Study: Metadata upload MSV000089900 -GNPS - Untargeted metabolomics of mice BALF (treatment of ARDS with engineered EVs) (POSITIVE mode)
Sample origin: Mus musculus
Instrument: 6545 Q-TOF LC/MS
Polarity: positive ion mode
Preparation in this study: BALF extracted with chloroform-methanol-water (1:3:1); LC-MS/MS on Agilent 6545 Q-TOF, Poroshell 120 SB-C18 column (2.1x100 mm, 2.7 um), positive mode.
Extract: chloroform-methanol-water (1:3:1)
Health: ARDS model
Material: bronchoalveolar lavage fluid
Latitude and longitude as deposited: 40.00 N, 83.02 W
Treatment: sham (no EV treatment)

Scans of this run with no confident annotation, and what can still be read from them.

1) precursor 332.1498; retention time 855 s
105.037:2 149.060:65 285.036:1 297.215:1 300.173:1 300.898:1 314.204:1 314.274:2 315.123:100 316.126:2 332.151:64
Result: Likely Diethylene glycol dibenzoate, O=C(OCCOCCOC(=O)c1ccccc1)c1ccccc1 (C18H18O5, [M+NH4]+). Likely class: Benzene and substituted derivatives. (p = 0.83).
Peak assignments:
  332.151 = C18H22NO5+ precursor
  315.123 = C18H19O5+ loss of NH3
  149.060 = C9H9O2+ (*CCOC(=O)c1ccccc1)
Ranked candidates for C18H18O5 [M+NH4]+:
  0.83 Diethylene glycol dibenzoate, O=C(OCCOCCOC(=O)c1ccccc1)c1ccccc1
  0.17 not listed

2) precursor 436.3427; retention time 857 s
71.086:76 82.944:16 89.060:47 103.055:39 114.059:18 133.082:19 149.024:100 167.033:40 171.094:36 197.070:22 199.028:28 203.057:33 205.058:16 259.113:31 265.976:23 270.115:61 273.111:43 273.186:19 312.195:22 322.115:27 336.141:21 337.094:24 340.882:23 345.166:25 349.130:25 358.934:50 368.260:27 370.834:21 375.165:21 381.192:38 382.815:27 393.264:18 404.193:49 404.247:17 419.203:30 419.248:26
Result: Formula: undetermined. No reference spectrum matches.

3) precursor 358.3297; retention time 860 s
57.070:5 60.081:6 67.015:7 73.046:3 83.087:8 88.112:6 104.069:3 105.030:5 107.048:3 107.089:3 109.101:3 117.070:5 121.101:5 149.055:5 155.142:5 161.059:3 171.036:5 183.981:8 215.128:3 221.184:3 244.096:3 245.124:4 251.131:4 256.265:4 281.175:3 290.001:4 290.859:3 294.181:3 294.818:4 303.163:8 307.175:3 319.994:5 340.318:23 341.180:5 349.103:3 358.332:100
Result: Ion formula probably C21H44NO3+.

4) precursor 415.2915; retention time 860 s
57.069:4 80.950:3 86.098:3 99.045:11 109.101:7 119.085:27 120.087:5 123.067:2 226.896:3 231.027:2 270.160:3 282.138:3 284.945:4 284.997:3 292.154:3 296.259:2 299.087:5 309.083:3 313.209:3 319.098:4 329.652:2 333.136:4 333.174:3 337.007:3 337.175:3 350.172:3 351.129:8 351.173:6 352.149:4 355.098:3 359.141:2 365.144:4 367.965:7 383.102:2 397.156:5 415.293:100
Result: Formula: undetermined. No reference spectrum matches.

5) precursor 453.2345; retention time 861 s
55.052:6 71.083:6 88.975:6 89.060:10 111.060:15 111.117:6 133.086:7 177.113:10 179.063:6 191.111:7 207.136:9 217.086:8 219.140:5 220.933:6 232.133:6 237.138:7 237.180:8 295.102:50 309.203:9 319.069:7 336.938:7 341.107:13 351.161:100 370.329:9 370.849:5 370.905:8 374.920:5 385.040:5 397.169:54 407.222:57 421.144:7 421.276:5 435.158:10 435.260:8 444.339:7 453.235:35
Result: Precursor loses C4H8 to 397.169. Tentative formulas, best first: C20H37O11+, score 0.26. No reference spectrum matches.

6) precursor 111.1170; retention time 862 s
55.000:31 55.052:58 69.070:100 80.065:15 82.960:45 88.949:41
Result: Composition C8H15+; not identified further.

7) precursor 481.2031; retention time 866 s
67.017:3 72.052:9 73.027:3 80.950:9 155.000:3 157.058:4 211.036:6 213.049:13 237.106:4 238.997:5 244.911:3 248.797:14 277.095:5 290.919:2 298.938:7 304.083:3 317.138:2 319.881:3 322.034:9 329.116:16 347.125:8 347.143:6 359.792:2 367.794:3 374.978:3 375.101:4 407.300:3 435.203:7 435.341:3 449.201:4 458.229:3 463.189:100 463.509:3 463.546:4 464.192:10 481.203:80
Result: Precursor loses H2O to 463.189. Tentative formulas, best first: C23H28F3N4O4+, score 0.12. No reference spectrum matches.

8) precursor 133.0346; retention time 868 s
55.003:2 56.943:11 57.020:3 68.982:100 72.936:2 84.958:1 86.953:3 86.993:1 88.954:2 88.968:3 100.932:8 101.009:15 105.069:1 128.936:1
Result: Reads as magnesium adduct ion (MgC3H9O4+). (p = 0.74)

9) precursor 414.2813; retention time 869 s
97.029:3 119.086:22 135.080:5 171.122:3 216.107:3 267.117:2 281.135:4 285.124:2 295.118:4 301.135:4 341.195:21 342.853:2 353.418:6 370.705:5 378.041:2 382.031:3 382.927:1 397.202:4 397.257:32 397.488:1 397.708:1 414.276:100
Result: Precursor loses NH3 to 397.257. Tentative formulas, best first: C22H40NO6+, score 0.50. The first would be C22H36O6 as [M+NH4]+. Assuming C22H40NO6+: assigned ions: 397.257 C22H37O6+, 341.195 C18H29O6+, 135.080 C9H11O+, 119.086 C9H11+, 97.029 C5H5O2+. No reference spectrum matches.

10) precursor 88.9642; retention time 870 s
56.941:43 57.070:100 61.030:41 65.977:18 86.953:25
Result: Likely inorganic or metal-containing ion. This scan alone may not settle the call. (p = 0.77)

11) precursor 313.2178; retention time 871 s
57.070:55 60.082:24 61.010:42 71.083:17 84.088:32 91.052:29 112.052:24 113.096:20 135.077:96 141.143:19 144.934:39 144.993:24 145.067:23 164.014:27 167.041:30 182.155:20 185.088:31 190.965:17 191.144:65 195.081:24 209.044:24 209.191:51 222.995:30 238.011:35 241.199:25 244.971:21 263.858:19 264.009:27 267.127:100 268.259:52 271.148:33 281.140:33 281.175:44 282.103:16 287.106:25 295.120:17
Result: Ion formula probably C21H29O2+. This scan alone may not settle the call. Some main peaks are unassigned, so the spectrum may be mixed.

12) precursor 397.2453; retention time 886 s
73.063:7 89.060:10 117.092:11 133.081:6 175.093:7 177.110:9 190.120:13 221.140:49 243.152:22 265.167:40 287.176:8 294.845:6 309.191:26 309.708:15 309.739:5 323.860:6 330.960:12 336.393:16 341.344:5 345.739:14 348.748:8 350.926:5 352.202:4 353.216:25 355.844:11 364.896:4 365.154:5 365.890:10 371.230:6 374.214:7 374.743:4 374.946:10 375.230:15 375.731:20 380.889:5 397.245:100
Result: Formula: undetermined. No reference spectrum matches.

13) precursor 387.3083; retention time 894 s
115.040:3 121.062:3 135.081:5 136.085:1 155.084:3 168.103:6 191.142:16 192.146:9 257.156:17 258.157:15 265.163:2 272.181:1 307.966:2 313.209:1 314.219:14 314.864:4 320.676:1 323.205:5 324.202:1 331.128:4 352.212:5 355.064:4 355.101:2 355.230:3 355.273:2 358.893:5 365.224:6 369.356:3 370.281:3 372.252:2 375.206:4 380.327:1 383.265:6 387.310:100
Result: Ion formula probably C25H40NO2+. What was isolated is the M+1 isotope of that ion.

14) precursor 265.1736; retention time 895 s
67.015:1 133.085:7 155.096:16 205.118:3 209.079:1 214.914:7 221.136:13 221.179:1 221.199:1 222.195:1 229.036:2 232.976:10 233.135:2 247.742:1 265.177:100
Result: Ion formula probably C14H26NaO3+. This ion alone may not settle the call.

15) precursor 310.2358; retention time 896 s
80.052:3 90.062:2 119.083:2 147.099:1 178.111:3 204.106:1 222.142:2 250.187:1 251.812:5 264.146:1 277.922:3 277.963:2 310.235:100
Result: Composition C16H33NNaO3+; not identified further. This ion alone may not settle the call.

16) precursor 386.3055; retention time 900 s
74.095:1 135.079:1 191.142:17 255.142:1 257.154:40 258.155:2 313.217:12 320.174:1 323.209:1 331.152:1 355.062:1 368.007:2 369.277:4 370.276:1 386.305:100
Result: [M+NH4]+ of C25H36O2; a weak lead is 2,2'-Methylenebis(6-tert-butyl-4-ethylphenol), CCc1cc(Cc2cc(CC)cc(C(C)(C)C)c2O)c(O)c(C(C)(C)C)c1 or something close to it. Likely class: Benzene and substituted derivatives. (p = 0.63).
Peak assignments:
  386.305 = C25H40NO2+ precursor
  369.277 = C25H37O2+ loss of NH3
  313.217 = C21H29O2+ loss of C4H11N
  257.154 = C17H21O2+
  191.142 = C13H19O+
Ranked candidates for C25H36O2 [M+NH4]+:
  0.49 2,2'-Methylenebis(6-tert-butyl-4-ethylphenol), CCc1cc(Cc2cc(CC)cc(C(C)(C)C)c2O)c(O)c(C(C)(C)C)c1
  0.17 Cc1cc(C(C)(C)C)c(O)c(C)c1Cc1c(C)cc(C(C)(C)C)c(O)c1C
  0.34 not listed
